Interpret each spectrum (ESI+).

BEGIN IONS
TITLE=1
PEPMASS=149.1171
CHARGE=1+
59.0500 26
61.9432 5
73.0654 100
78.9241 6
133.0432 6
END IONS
C7H17O3+; most likely C7H16O3 as [M+H]+. No structure assigned. Likely class: Organooxygen compounds. Confidence 0.74. Retention time: 15.7 min. Energy setting: 35.
Peak assignments: 59.0500 = C3H7O+; 73.0654 = C4H9O+
Ranked candidates for C7H16O3 [M+H]+: 1-(1-methoxypropan-2-yloxy)propan-2-ol, COCC(C)OCC(C)O: 0.10; none of these: 0.90

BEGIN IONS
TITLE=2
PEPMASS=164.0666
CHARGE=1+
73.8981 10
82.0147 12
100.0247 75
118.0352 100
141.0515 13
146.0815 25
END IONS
Likely magnesium adduct ion: MgC6H10N3O+. Confidence 0.65. Retention time: 15.7 min. Energy setting: 35.

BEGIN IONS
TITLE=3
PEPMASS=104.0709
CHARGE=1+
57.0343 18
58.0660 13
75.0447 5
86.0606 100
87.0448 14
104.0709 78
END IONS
Tentatively 3-aminoisobutanoic acid, CC(CN)C(=O)O (C4H9NO2, [M+H]+). Confidence 0.62. Retention time: 15.5 min. Energy setting: 35.
Peak assignments: 57.0343 = C3H5O+; 58.0660 = C3H8N+; 75.0447 = C3H7O2+; 86.0606 = C4H8NO+; 87.0448 = C4H7O2+; 104.0709 = precursor
Ranked candidates for C4H9NO2 [M+H]+: 3-aminoisobutanoic acid, CC(CN)C(=O)O: 0.62; none of these: 0.38

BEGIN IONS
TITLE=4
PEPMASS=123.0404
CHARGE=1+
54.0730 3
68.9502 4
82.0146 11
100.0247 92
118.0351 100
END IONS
Likely magnesium adduct ion: MgC4H7N2O+. Confidence 0.90. Retention time: 15.4 min. Energy setting: 35.

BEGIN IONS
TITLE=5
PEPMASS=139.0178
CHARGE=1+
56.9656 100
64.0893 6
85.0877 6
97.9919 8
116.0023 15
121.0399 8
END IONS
Likely calcium adduct ion: CaC4H7N2O+. Confidence 0.92. Retention time: 15.3 min. Energy setting: 35.

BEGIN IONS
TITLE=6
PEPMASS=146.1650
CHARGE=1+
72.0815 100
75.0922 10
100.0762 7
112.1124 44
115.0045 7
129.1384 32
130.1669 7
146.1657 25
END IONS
Tentatively spermidine, NCCCCNCCCN (C7H19N3, [M+H]+). Confidence 0.60. Retention time: 15.5 min. Energy setting: 35.
Peak assignments: 72.0815 = C4H10N+; 75.0922 = C3H11N2+; 129.1384 = C7H17N2+; 146.1657 = precursor
Ranked candidates for C7H19N3 [M+H]+: spermidine, NCCCCNCCCN: 0.60; none of these: 0.40

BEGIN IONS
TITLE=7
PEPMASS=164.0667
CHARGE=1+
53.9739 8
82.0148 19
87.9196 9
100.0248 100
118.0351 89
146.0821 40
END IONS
Likely magnesium adduct ion: MgC6H10N3O+. Confidence 0.65. Retention time: 15.3 min. Energy setting: 35.

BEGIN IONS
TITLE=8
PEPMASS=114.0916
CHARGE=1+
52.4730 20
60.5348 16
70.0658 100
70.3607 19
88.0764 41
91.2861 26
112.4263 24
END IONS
C6H12NO+; most likely C6H11NO as [M+H]+. No structure assigned. Confidence 0.86. The spectrum may be mixed. Retention time: 15.2 min. Energy setting: 35.
Peak assignments: 70.0658 = C4H8N+; 88.0764 = C4H10NO+
Ranked candidates for C6H13NO2 [M+H-H2O]+: 4-(2-Hydroxyethyl)morpholine, OCCN1CCOCC1: 0.16; none of these: 0.84

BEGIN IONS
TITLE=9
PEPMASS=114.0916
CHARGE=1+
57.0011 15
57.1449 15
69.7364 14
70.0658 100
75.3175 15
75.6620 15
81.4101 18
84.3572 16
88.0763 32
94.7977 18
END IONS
Tentative composition C6H12NO+. Confidence 0.55. Retention time: 15.8 min. Energy setting: 35.
Peak assignments: 70.0658 = C4H8N+; 88.0763 = C4H10NO+
Ranked candidates for C6H11NO [M+H]+: 2,4,5-trimethyl-2,5-dihydro-1,3-oxazole, CC1=NC(C)OC1C: 0.26; none of these: 0.74

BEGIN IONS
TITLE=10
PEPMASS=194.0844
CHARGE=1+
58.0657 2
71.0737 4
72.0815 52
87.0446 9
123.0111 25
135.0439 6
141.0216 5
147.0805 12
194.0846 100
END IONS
Tentative composition C7H16NO3S+. Confidence 0.77. Retention time: 15.2 min. Energy setting: 35.
Peak assignments: 72.0815 = C4H10N+; 87.0446 = C4H7O2+; 123.0111 = C3H7O3S+; 194.0846 = precursor

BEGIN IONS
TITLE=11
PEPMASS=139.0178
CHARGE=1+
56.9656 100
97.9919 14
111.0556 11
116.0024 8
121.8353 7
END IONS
Likely calcium adduct ion: CaC4H7N2O+. A better scan would help confirm this. Confidence 0.90. Retention time: 15.7 min. Energy setting: 35.

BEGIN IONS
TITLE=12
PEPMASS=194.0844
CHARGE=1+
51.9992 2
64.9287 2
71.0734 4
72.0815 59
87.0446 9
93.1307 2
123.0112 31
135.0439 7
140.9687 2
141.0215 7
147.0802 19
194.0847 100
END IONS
Tentative composition C7H16NO3S+. Confidence 0.77. Retention time: 15.7 min. Energy setting: 35.
Peak assignments: 72.0815 = C4H10N+; 87.0446 = C4H7O2+; 123.0112 = C3H7O3S+; 194.0847 = precursor

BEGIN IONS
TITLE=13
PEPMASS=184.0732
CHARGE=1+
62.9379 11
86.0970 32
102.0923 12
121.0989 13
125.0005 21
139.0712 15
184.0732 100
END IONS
Tentative composition C5H15NO4P+. Confidence 0.76. Retention time: 15.5 min. Energy setting: 35.
Peak assignments: 86.0970 = C5H12N+; 102.0923 = C5H12NO+; 125.0005 = C2H6O4P+; 184.0732 = precursor

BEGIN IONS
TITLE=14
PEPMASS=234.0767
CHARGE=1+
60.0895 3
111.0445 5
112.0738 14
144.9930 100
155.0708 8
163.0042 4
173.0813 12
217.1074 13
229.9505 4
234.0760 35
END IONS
Tentatively C[N+](C)(CCO)CCCS(=O)(=O)[O-] (C7H17NO4S, [M+Na]+). Likely class: Organic sulfonic acids and derivatives. Confidence 0.59. Retention time: 15.6 min. Energy setting: 35.
Peak assignments: 111.0445 = C6H7O2+; 112.0738 = C4H11NNaO+; 144.9930 = C3H6NaO3S+; 163.0042 = C3H8NaO4S+; 234.0760 = precursor
Ranked candidates for C7H17NO4S [M+Na]+: C[N+](C)(CCO)CCCS(=O)(=O)[O-]: 0.59; none of these: 0.41

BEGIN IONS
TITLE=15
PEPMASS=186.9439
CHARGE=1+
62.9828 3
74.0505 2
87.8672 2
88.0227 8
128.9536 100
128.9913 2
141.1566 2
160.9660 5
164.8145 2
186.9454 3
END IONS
Likely inorganic or metal-containing ion. Confidence 0.80. Retention time: 15.8 min. Energy setting: 35.

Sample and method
Organism or sample type: Mus musculus
MS platform: Thermo Q Exactive Orbitrap
Sample metadata: health: diabetic pregnancy (hyperglycemic); time: embryonic day 18; genotype: Akita diabetic dam; treatment: 13C-glucose infusion of dam for 3 hours; material: fetal brain; chromatography: HILIC; SeQuant ZIC-HILIC (150 x 2.1mm,5um)
Data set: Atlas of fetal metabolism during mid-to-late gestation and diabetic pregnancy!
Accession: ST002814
